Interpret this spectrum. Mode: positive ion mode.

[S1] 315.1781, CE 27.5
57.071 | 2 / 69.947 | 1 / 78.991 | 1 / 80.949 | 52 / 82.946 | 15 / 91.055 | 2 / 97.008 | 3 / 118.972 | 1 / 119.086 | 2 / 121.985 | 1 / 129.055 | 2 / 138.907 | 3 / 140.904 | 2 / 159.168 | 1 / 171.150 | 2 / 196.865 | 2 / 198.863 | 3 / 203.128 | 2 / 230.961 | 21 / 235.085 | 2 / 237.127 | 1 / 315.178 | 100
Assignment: Best ion formula, uncertain: C14H28NaO6+. This ion alone may not settle the call. The spectrum may be mixed. tR 0.9 min.

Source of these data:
Sample origin: Homo sapiens
Instrument: Thermo Q Exactive Orbitrap
Sample metadata: treatment: adipogenic differentiation cocktail; time: day 19; material: Adipocyte spheroids; extract: ACN phase; method: ACN phase; reversed phase C18; positive mode; strain: TERT-hWA
Dataset: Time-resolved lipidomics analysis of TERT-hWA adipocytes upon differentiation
